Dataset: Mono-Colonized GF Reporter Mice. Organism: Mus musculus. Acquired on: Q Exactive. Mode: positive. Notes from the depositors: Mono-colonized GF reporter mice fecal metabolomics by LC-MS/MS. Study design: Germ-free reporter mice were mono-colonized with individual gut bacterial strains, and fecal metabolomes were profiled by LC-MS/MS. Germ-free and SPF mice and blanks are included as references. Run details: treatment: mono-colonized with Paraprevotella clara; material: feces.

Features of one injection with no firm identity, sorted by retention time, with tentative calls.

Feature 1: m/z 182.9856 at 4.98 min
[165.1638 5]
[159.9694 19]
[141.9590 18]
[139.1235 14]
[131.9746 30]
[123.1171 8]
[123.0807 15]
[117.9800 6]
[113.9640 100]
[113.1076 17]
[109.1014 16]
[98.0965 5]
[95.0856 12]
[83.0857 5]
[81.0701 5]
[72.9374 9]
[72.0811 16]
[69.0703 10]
Probably not a sample metabolite as such: iron adduct ion, FeC5H7N2O2+. A better scan would help confirm this.

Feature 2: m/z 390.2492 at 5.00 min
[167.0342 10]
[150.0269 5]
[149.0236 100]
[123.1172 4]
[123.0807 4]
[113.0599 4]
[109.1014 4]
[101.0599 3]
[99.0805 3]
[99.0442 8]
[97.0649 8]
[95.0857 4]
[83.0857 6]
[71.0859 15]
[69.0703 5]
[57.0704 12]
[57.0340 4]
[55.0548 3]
Tentative composition C19H36NO7+. This spectrum alone may not be enough to confirm it.
Assigned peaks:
57.0704 C4H9+
69.0703 C5H9+
71.0859 C5H11+
83.0857 C6H11+
95.0857 C7H11+
97.0649 C6H9O+
99.0442 C5H7O2+
113.0599 C6H9O2+
149.0236 C8H5O3+
167.0342 C8H7O4+

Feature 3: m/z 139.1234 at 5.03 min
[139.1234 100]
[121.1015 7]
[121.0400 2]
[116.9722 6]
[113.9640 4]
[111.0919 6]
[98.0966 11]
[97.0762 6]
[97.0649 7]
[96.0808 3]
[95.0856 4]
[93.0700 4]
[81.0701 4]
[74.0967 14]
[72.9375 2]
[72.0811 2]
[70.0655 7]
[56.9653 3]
Tentative composition C8H15N2+. This spectrum alone may not be enough to confirm it.
Assigned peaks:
70.0655 C4H8N+
72.0811 C4H10N+
74.0967 C4H12N+
81.0701 C6H9+
93.0700 C7H9+
95.0856 C7H11+
96.0808 C6H10N+
97.0762 C5H9N2+
98.0966 C6H12N+
111.0919 C6H11N2+
139.1234 C8H15N2+ (precursor)

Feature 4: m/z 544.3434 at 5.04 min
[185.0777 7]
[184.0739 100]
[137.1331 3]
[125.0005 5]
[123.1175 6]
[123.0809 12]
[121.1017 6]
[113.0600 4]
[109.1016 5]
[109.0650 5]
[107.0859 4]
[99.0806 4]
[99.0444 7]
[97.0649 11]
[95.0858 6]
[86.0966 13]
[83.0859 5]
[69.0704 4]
Candidate ion formulas, none certain: C35H46NO4+ (score 0.66, explains 91%). Under C35H46NO4+: assigned ions: 123.1175 C9H15+, 113.0600 C6H9O2+, 109.1016 C8H13+, 109.0650 C7H9O+, 99.0806 C6H11O+, 99.0444 C5H7O2+, 97.0649 C6H9O+, 95.0858 C7H11+, 86.0966 C5H12N+, 83.0859 C6H11+, 69.0704 C5H9+. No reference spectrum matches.

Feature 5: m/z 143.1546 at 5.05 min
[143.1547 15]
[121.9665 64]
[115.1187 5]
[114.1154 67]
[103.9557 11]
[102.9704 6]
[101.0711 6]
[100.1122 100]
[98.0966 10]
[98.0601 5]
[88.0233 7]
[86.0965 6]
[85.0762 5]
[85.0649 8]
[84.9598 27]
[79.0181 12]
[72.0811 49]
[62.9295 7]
C8H19N2+; most likely C8H18N2 as [M+H]+. No structure assigned.
Assigned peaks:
72.0811 C4H10N+
85.0762 C4H9N2+
86.0965 C5H12N+
98.0966 C6H12N+
100.1122 C6H14N+
143.1547 C8H19N2+ (precursor)

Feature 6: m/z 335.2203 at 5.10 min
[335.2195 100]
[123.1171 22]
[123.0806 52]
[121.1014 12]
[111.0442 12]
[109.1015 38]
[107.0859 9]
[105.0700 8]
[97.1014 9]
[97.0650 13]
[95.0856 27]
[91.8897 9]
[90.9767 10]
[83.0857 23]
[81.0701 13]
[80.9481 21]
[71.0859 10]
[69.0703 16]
Likely the lipid FA 18:2;O2 (C18H32O4, [M+Na]+). Another ion of the same compound would help confirm this.
Assigned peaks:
69.0703 C5H9+
71.0859 C5H11+
81.0701 C6H9+
83.0857 C6H11+
95.0856 C7H11+
97.0650 C6H9O+
97.1014 C7H13+
105.0700 C8H9+
107.0859 C8H11+
109.1015 C8H13+
111.0442 C6H7O2+
123.1171 C9H15+
335.2195 C18H32NaO4+ (precursor)

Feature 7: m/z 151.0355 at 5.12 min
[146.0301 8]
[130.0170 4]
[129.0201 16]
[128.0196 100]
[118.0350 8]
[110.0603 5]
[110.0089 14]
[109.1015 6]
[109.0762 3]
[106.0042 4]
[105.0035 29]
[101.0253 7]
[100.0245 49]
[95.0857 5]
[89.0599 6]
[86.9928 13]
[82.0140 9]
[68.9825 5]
Probably not a sample metabolite as such: magnesium adduct ion, MgC5H7N2O2+.

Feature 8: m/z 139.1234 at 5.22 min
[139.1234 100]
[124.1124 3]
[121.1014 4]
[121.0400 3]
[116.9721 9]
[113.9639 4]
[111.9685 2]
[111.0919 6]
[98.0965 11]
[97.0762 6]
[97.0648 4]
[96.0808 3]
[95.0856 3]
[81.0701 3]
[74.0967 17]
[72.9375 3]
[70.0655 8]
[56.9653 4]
Tentative composition C8H15N2+. This spectrum alone may not be enough to confirm it.
Assigned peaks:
70.0655 C4H8N+
74.0967 C4H12N+
81.0701 C6H9+
95.0856 C7H11+
96.0808 C6H10N+
97.0762 C5H9N2+
98.0965 C6H12N+
111.0919 C6H11N2+
139.1234 C8H15N2+ (precursor)
